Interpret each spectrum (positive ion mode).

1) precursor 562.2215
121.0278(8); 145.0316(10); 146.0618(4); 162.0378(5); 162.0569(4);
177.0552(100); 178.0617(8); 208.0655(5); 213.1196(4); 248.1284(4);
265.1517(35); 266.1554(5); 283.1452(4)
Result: C27H36N3O8S+; most likely C27H35N3O8S as [M+H]+. No structure assigned. Class: Cinnamic acids and derivatives. Estimated probability 0.80. RT 3.6 min.
Chance of each structure for C27H35N3O8S [M+H]+: COc1cc(C=CC(=O)NCCCCNC(=O)CC(SCC(N)C(=O)O)c2ccc(O)c(OC)c2)ccc1O (in silico) (0.17); not listed (0.83)
Annotated peaks: 121.0278 = C7H5O2+; 145.0316 = C6H9O2S+; 162.0378 = C9H8NS+; 177.0552 = C10H9O3+; 178.0617 = C8H8N3O2+; 248.1284 = C14H18NO3+; 283.1452 = C17H19N2O2+

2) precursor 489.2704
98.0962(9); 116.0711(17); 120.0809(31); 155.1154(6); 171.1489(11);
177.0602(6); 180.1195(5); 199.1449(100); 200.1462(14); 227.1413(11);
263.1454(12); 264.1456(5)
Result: Tentative composition C25H37N4O6+. Estimated probability 0.54. RT 3.6 min.
Annotated peaks: 98.0962 = C6H12N+; 116.0711 = C5H10NO2+; 120.0809 = C8H10N+; 171.1489 = C9H19N2O+; 199.1449 = C10H19N2O2+; 227.1413 = C14H17N3+•

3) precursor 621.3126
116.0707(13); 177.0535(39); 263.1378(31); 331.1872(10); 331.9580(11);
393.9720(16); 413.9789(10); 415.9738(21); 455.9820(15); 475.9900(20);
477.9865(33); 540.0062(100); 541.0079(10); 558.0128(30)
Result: Tentative composition C30H45N4O10+. This ion alone may not settle the call. Much of the strong signal is not assigned to this ion. RT 3.6 min.

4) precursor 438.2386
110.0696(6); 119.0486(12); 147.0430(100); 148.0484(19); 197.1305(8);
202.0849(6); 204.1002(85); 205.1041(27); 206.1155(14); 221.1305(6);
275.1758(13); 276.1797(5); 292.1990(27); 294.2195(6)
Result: The ion is C25H32N3O4+. A better scan would help confirm this. RT 3.7 min.

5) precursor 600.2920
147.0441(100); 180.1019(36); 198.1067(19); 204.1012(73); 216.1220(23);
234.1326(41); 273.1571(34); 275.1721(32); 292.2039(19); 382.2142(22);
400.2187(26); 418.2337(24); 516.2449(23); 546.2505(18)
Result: C31H42N3O9+; most likely C31H41N3O9 as [M+H]+. No structure assigned. A better scan would help confirm this. Estimated probability 0.78. RT 3.7 min.
Chance of each structure for C31H41N3O9 [M+H]+: O=C(C=Cc1ccc(O)cc1)NCCCN(CCCCNCC(=O)C(O)C(O)C(O)CO)C(=O)C=Cc1ccc(O)cc1 (in silico) (0.11); not listed (0.89)
Annotated peaks: 147.0441 = C9H7O2+; 180.1019 = C10H14NO2+; 204.1012 = C12H14NO2+; 216.1220 = C10H18NO4+; 234.1326 = C10H20NO5+; 292.2039 = C18H28O3+•; 382.2142 = C24H30O4+•; 400.2187 = C19H32N2O7+•; 418.2337 = C22H32N3O5+; 516.2449 = C27H36N2O8+•

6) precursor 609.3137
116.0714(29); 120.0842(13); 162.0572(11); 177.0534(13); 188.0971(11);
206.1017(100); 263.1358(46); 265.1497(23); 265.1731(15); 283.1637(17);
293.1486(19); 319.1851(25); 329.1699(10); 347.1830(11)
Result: C29H45N4O10+; most likely C29H44N4O10 as [M+H]+. No structure assigned. A better scan would help confirm this. Estimated probability 0.77. RT 3.7 min.
Annotated peaks: 116.0714 = C5H10NO2+; 177.0534 = C8H7N3O2+•; 206.1017 = C8H16NO5+; 265.1497 = C9H21N4O5+; 283.1637 = C14H23N2O4+; 293.1486 = C15H21N2O4+; 319.1851 = C14H27N2O6+; 329.1699 = C15H25N2O6+; 347.1830 = C18H25N3O4+•

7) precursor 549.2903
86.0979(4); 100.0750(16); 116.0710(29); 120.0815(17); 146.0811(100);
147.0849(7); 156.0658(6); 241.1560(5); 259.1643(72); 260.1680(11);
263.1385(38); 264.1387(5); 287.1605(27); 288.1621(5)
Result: Tentative composition C27H41N4O8+. Estimated probability 0.63. RT 3.7 min.
Annotated peaks: 100.0750 = C5H10NO+; 116.0710 = C5H10NO2+; 120.0815 = C8H10N+; 146.0811 = C6H12NO3+; 156.0658 = C7H10NO3+; 259.1643 = C12H23N2O4+; 263.1385 = C14H19N2O3+; 264.1387 = C18H18NO+; 287.1605 = C13H23N2O5+

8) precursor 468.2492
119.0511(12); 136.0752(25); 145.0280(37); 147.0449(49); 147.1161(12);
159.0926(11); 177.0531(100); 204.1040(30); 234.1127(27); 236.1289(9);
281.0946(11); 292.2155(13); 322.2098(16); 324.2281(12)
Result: [M+H]+ of C26H33N3O5; a weak lead is COc1cc(C=CC(=O)NCCCCNCCCNC(=O)C=Cc2ccc(O)cc2)ccc1O or something close to it. Estimated probability 0.50. RT 3.7 min.
Chance of each structure for C26H33N3O5 [M+H]+: COc1cc(C=CC(=O)NCCCCNCCCNC(=O)C=Cc2ccc(O)cc2)ccc1O (0.15); COc1cc(C=CC(=O)NCCCNCCCCNC(=O)C=Cc2ccc(O)cc2)ccc1O (0.06); COc1cc(C=CC(=O)N(CCCN)CCCCNC(=O)C=Cc2ccc(O)cc2)ccc1O (0.04); COc1cc(C=CC(=O)NCCCN(CCCCN)C(=O)C=Cc2ccc(O)cc2)ccc1O (0.04); not listed (0.71)
Annotated peaks: 136.0752 = C8H10NO+; 145.0280 = C9H5O2+; 147.0449 = C9H7O2+; 147.1161 = C11H15+; 177.0531 = C8H7N3O2+•; 234.1127 = C13H16NO3+; 236.1289 = C13H18NO3+; 292.2155 = C17H28N2O2+•

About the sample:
Sample origin: Mus musculus
Mass spectrometer: maXis
Preparation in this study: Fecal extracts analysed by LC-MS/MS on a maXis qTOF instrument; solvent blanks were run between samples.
Run details: treatment: antibiotics (ampicillin, vancomycin, neomycin, metronidazole) and bile acid gavage; method: maXis qTOF, LC-MS/MS; material: feces
Dataset: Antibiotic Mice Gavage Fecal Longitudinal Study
